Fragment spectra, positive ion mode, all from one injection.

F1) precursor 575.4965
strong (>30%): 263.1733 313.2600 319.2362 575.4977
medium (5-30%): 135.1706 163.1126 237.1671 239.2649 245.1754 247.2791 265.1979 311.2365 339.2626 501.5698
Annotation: Ion formula C37H67O4+; adduct and structure open. A better scan would help confirm this. Some main peaks are unassigned, so the spectrum may be mixed. Retention 58.4 min.

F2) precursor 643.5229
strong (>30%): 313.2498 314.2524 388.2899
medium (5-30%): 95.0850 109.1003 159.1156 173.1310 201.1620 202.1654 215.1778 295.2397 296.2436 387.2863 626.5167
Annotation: Ion formula C41H71O5+; adduct and structure open. (p = 0.97). Retention 58.5 min.
Assigned peaks: 95.0850 C7H11+; 109.1003 C8H13+; 159.1156 C12H15+; 173.1310 C13H17+; 201.1620 C15H21+; 215.1778 C16H23+; 295.2397 C22H31+; 313.2498 C22H33O+; 387.2863 C25H39O3+

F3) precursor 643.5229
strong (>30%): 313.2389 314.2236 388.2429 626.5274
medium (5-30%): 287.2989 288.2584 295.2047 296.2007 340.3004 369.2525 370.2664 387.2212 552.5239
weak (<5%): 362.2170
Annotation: Ion formula C41H71O5+; adduct and structure open. A better scan would help confirm this. Retention 58.5 min.

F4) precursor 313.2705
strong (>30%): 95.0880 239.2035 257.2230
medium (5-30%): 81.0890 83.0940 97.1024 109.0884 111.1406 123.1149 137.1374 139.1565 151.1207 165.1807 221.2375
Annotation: Ion formula C19H37O3+; adduct and structure open. A better scan would help confirm this. Some main peaks are unassigned, so the spectrum may be mixed. Retention 58.5 min.

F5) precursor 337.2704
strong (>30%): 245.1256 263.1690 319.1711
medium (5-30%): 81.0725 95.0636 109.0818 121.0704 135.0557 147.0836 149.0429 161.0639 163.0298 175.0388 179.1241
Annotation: Ion formula C21H37O3+; adduct and structure open. A better scan would help confirm this. Some main peaks are unassigned, so the spectrum may be mixed. Retention 58.5 min.

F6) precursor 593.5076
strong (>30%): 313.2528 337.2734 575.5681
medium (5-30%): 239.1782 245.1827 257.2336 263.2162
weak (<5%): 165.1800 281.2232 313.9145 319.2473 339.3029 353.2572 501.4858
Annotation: Tentative composition C37H69O5+. A better scan would help confirm this. Retention 58.6 min.

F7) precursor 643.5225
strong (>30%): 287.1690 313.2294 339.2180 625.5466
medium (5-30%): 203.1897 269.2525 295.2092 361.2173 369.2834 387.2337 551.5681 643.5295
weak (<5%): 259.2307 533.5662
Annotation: Ion formula C41H71O5+; adduct and structure open. A better scan would help confirm this. Some main peaks are unassigned, so the spectrum may be mixed. Retention 58.6 min.

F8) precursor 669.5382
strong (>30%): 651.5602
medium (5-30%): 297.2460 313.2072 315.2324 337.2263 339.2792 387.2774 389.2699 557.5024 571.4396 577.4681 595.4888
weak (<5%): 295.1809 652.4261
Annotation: Ion formula C43H73O5+; adduct and structure open. A better scan would help confirm this. Some main peaks are unassigned, so the spectrum may be mixed. Retention 58.6 min.

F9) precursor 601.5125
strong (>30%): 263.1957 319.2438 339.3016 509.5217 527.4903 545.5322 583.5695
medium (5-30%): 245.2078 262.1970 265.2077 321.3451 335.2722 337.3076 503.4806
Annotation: Tentative composition C39H69O4+. A better scan would help confirm this. Retention 58.8 min.

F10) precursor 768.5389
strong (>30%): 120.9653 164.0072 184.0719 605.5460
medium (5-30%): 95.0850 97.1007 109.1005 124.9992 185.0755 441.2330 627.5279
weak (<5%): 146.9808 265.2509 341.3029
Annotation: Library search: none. Formula: undetermined. Low-mass fragments fit 109.1005 C8H13+, 97.1007 C7H13+, 95.0850 C7H11+. Retention 58.8 min.

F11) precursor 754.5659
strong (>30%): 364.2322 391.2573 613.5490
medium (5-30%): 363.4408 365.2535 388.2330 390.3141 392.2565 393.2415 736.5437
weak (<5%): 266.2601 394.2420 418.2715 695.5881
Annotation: Tentative composition C43H81NO7P+. A better scan would help confirm this. (p = 0.68). Retention 58.8 min.
Assigned peaks: 365.2535 C21H35NO4+•; 390.3141 C28H40N+; 391.2573 C20H40O5P+; 392.2565 C26H34NO2+; 613.5490 C41H73O3+ loss of C2H8NO4P

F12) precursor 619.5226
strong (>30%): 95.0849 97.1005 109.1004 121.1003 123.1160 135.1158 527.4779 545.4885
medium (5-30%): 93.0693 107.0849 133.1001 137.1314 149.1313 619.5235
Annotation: Tentative composition C39H71O5+. Retention 58.8 min.
Assigned peaks: 93.0693 C7H9+; 95.0849 C7H11+; 97.1005 C7H13+; 107.0849 C8H11+; 109.1004 C8H13+; 121.1003 C9H13+; 123.1160 C9H15+; 133.1001 C10H13+; 135.1158 C10H15+; 137.1314 C10H17+; 149.1313 C11H17+; 527.4779 C36H63O2+ loss of C3H8O3; 545.4885 C36H65O3+ loss of C3H6O2; 619.5235 C39H71O5+ precursor

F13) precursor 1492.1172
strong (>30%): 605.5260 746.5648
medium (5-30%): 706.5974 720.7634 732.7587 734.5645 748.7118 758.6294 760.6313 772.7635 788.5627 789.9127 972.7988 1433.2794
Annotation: Tentative composition C82H161N2O16P2+. This ion alone may not settle the call. Some main peaks are unassigned, so the spectrum may be mixed. Retention 58.8 min.

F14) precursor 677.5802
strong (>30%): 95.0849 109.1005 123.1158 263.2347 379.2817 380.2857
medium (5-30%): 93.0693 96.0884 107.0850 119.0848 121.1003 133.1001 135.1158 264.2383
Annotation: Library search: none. Formula: undetermined. Low-mass fragments fit 135.1158 C10H15+, 133.1001 C10H13+, 123.1158 C9H15+, 121.1003 C9H13+, 119.0848 C9H11+, 109.1005 C8H13+, 107.0850 C8H11+, 95.0849 C7H11+, 93.0693 C7H9+. Retention 58.9 min.

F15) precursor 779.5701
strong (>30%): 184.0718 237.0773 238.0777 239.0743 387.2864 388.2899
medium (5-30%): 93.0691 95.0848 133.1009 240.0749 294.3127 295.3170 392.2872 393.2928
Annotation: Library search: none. Formula: undetermined. Low-mass fragments fit 95.0848 C7H11+, 93.0691 C7H9+. Retention 59.0 min.

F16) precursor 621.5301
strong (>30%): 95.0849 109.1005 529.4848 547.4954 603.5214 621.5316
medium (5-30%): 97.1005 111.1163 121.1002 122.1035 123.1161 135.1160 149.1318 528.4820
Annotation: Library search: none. Formula: undetermined. Losses from the precursor: H2O to 603.5214. Low-mass fragments fit 149.1318 C11H17+, 135.1160 C10H15+, 123.1161 C9H15+, 121.1002 C9H13+, 111.1163 C8H15+, 109.1005 C8H13+, 97.1005 C7H13+, 95.0849 C7H11+. Retention 59.0 min.

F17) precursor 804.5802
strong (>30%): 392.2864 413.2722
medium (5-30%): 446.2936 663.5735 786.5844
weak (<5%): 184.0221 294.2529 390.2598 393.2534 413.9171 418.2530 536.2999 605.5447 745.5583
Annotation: Ion formula C47H83NO7P+; adduct and structure open. A better scan would help confirm this. Retention 59.0 min.

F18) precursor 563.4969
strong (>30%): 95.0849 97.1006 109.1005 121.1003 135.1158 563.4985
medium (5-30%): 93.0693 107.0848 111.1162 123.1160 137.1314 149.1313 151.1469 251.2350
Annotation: Tentative composition C36H67O4+. Retention 59.3 min.
Assigned peaks: 93.0693 C7H9+; 95.0849 C7H11+; 97.1006 C7H13+; 107.0848 C8H11+; 109.1005 C8H13+; 111.1162 C8H15+; 121.1003 C9H13+; 123.1160 C9H15+; 135.1158 C10H15+; 137.1314 C10H17+; 149.1313 C11H17+; 151.1469 C11H19+; 251.2350 C17H31O+; 563.4985 C36H67O4+ precursor

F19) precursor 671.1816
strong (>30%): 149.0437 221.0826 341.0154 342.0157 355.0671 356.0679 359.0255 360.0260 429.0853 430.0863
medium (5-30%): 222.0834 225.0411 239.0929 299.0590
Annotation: Likely siloxane background ion. (p = 0.95). Retention 59.3 min.

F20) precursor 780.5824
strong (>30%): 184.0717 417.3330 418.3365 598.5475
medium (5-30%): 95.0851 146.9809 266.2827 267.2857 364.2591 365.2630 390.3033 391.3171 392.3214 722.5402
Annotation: Tentative composition C45H83NO7P+. Retention 59.4 min.

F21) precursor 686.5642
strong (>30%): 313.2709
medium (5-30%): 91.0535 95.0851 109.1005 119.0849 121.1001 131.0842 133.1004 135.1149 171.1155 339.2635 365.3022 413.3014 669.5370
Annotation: C43H76NO5+; most likely C43H72O5 as [M+NH4]+. No structure assigned. (p = 0.76). Retention 59.5 min.
Assigned peaks: 91.0535 C7H7+; 95.0851 C7H11+; 109.1005 C8H13+; 119.0849 C9H11+; 121.1001 C9H13+; 131.0842 C10H11+; 133.1004 C10H13+; 135.1149 C10H15+; 171.1155 C13H15+; 313.2709 C19H37O3+; 365.3022 C23H41O3+; 413.3014 C27H41O3+

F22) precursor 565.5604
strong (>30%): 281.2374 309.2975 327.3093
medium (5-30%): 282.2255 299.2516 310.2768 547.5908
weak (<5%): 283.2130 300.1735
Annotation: Ion formula C36H73N2O2+; adduct and structure open. A better scan would help confirm this. Some main peaks are unassigned, so the spectrum may be mixed. Retention 59.6 min.

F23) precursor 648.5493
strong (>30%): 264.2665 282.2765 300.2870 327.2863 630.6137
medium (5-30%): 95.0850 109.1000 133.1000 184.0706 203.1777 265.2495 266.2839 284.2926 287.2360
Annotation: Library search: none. Formula: undetermined. Low-mass fragments fit 133.1000 C10H13+, 109.1000 C8H13+, 95.0850 C7H11+. Retention 59.7 min.

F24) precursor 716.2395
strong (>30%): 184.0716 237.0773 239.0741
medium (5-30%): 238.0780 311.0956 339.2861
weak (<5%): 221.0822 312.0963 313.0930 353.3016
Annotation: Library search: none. Tentative formulas, best first: C37H38N3O12+, score 0.10. Retention 59.8 min.

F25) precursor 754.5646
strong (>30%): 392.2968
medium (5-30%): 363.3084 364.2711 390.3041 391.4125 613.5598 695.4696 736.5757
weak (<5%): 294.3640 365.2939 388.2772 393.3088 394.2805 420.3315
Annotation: Tentative composition C43H81NO7P+. Retention 59.8 min.

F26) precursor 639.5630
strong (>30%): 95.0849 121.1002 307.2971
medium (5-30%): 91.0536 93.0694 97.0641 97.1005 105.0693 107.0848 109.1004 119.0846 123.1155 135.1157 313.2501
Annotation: Tentative composition C43H75O3+. Retention 60.0 min.
Assigned peaks: 91.0536 C7H7+; 93.0694 C7H9+; 95.0849 C7H11+; 97.0641 C6H9O+; 97.1005 C7H13+; 105.0693 C8H9+; 107.0848 C8H11+; 109.1004 C8H13+; 119.0846 C9H11+; 121.1002 C9H13+; 123.1155 C9H15+; 135.1157 C10H15+; 307.2971 C21H39O+; 313.2501 C22H33O+

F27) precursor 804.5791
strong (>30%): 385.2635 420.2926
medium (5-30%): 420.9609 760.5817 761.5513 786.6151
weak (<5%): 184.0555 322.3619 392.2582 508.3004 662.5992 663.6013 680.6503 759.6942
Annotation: Ion formula C47H83NO7P+; adduct and structure open. A better scan would help confirm this. Retention 60.0 min.

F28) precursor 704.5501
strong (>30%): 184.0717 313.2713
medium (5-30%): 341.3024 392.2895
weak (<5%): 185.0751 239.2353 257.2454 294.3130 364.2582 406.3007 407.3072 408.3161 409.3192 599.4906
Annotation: Tentatively the lipid PE O-34:1 (C39H78NO7P, [M+H]+). (p = 0.52). Retention 60.0 min.
Assigned peaks: 184.0717 C5H15NO4P+; 313.2713 C19H37O3+; 341.3024 C21H41O3+; 392.2895 C20H43NO4P+

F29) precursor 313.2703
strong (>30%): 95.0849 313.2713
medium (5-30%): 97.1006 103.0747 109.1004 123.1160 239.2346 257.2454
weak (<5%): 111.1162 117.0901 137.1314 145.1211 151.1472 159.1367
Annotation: Probably MG 16:0, C19H38O4, as [M+H-H2O]+. (p = 0.73). Retention 60.2 min.
Assigned peaks: 95.0849 C7H11+; 97.1006 C7H13+; 103.0747 C5H11O2+; 109.1004 C8H13+; 111.1162 C8H15+; 117.0901 C6H13O2+ loss of C13H24O; 123.1160 C9H15+ loss of C10H22O3; 137.1314 C10H17+ loss of C9H20O3; 145.1211 C8H17O2+ loss of C11H20O; 151.1472 C11H19+ loss of C8H18O3; 239.2346 C16H31O+ loss of C3H6O2; 257.2454 C16H33O2+ loss of C3H4O; 313.2713 C19H37O3+ precursor

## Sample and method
Organism: Mus musculus
Study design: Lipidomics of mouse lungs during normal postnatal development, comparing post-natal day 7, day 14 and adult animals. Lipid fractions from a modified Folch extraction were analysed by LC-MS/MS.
Strain: C57BL/6J
Material: lung
Method: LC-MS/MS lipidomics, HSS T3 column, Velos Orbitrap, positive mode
Dataset: Lipidomics reveals dramatic lipid compositional changes in the maturing postnatal lung
Keywords: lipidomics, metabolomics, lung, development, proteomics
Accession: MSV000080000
